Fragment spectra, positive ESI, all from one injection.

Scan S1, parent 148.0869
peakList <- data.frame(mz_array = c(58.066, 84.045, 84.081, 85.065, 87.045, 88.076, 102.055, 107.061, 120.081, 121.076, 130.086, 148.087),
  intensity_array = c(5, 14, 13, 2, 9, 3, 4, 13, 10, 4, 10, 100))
Precursor loses HCN to 121.076. Fragments with one fitting formula: 121.076 C7H9N2+, 120.081 C8H10N+, 107.061 C6H7N2+, 84.081 C5H10N+. Commonly read as 120.081 (phenylalanine immonium), 84.081 (lysine or pipecolate immonium), though other structures fit. Observed at 1535 s.

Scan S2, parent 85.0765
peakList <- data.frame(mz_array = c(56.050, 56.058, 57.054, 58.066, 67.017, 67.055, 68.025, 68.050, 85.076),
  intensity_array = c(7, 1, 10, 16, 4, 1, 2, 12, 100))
Precursor loses NH3 to 68.050, HCN to 58.066. Fragments with one fitting formula: 68.050 C4H6N+. Observed at 1514 s.

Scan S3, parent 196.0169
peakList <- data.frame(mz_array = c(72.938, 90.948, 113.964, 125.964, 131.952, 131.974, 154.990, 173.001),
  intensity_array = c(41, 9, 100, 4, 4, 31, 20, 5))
Likely inorganic or metal-containing ion. (p = 0.80). Observed at 1506 s.

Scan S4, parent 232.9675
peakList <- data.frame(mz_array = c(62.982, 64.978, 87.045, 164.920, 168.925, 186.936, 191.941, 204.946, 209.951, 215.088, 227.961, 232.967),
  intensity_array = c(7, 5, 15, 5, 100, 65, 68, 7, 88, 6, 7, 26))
Likely inorganic or metal-containing ion. (p = 0.80). Observed at 1499 s.

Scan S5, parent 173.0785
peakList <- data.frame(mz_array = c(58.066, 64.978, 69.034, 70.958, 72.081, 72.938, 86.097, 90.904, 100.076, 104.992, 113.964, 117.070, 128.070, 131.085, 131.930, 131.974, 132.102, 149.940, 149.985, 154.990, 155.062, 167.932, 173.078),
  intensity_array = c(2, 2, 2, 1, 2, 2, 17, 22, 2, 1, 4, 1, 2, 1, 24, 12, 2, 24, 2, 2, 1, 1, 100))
Fragments with one fitting formula: 128.070 C6H10NO2+, 100.076 C5H10NO+. Observed at 1534 s.

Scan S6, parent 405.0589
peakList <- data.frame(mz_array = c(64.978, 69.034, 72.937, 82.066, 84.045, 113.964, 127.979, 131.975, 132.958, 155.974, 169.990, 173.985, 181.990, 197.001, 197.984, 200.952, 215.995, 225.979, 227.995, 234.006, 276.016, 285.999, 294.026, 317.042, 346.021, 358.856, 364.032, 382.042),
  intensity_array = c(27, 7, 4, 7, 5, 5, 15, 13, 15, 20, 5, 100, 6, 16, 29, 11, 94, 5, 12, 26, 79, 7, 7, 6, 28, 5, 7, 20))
Precursor loses C5H7NO3 to 276.016. Fragments with one fitting formula: 82.066 C5H8N+. Observed at 1529 s.

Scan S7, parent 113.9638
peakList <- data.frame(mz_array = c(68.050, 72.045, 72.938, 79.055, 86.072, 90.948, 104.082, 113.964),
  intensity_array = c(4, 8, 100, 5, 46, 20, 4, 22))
Reads as iron adduct ion (FeC2H4NO+). (p = 0.97). Observed at 1528 s.

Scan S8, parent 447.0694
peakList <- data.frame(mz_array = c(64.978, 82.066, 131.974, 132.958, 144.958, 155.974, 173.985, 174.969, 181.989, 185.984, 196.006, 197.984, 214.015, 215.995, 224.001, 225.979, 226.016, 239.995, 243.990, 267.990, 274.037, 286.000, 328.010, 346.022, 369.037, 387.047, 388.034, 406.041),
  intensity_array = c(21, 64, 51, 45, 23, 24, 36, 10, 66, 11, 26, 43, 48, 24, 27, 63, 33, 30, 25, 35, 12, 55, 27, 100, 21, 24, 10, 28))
Precursor loses C8H13NO5 to 243.990. Fragments with one fitting formula: 82.066 C5H8N+. Observed at 1493 s.

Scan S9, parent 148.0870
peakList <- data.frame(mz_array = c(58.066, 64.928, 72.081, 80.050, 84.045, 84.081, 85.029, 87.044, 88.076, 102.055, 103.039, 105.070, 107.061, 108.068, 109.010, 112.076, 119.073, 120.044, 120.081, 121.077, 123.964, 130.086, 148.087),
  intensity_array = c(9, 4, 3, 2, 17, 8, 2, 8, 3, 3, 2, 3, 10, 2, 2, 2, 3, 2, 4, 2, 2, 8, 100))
Ion formula probably C8H10N3+. May be an in-source fragment. Observed at 1496 s.

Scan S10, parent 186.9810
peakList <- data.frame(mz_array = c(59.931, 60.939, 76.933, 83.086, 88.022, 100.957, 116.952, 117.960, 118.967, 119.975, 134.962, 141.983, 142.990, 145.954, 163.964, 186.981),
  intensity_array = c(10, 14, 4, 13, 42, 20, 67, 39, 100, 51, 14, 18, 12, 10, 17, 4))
Likely inorganic or metal-containing ion. (p = 0.80). Observed at 1527 s.

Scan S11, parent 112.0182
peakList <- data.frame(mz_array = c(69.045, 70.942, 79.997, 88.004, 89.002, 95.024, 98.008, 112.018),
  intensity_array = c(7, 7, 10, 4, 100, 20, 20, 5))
Unassigned. Observed at 1502 s.

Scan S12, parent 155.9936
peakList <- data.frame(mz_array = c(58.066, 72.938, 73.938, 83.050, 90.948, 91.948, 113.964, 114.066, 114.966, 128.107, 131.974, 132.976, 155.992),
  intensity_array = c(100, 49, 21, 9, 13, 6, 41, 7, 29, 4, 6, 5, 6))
Likely inorganic or metal-containing ion. (p = 0.80). Observed at 1495 s.

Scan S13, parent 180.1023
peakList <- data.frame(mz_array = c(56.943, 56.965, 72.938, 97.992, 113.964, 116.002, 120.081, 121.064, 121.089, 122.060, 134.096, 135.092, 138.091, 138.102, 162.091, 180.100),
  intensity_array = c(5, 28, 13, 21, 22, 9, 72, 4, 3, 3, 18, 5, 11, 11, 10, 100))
Precursor loses H2O to 162.091, C2H2O to 138.091, CH2O2 to 134.096, C2H4O2 to 120.081. Fragments with one fitting formula: 135.092 C8H11N2+, 134.096 C9H12N+, 121.064 C8H9O+, 120.081 C8H10N+. Commonly read as 120.081 (phenylalanine immonium), though other structures fit. Observed at 1501 s.

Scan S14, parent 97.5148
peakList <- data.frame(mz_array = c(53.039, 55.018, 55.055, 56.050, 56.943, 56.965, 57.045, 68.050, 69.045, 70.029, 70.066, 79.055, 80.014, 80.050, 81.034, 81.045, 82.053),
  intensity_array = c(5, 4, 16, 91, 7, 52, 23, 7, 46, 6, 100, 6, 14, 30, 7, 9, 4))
Unknown. Observed at 1505 s.

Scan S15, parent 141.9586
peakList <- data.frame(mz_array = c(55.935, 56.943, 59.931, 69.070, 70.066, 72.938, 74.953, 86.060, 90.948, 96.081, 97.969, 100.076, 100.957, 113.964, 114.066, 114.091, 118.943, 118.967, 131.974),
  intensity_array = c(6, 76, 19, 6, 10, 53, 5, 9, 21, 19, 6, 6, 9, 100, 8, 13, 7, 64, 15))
Likely inorganic or metal-containing ion. (p = 0.80). Observed at 1510 s.

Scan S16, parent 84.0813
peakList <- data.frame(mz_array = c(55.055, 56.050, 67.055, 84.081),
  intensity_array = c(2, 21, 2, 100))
Precursor loses C2H4 to 56.050. Fragments with one fitting formula: 67.055 C5H7+. Observed at 1531 s.

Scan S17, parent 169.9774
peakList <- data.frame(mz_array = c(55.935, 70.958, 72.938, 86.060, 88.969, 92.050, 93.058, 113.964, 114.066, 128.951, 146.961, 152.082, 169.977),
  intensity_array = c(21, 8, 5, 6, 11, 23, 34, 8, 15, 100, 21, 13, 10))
Reads as iron adduct ion (FeC4H6N2O2+). (p = 0.97). Observed at 1516 s.

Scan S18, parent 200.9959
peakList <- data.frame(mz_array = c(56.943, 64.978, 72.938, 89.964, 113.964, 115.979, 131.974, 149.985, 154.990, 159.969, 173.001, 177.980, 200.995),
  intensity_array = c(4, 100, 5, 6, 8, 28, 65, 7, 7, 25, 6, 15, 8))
Likely inorganic or metal-containing ion. (p = 0.80). Observed at 1498 s.

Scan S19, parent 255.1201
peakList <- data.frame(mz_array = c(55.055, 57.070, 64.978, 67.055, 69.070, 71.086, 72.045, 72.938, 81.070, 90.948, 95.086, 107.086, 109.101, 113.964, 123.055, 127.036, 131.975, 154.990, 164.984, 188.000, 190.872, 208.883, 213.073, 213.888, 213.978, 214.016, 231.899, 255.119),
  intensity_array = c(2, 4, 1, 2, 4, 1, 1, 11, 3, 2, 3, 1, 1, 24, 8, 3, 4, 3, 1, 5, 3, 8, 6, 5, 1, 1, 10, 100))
Precursor loses C3H6 to 213.073. Fragments with one fitting formula: 123.055 C6H7N2O+, 109.101 C8H13+, 95.086 C7H11+, 81.070 C6H9+, 71.086 C5H11+, 69.070 C5H9+, 67.055 C5H7+, 57.070 C4H9+. Observed at 1504 s.

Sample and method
Acquired on: Q Exactive Plus
Method: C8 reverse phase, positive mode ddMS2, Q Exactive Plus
Run type: blank
Data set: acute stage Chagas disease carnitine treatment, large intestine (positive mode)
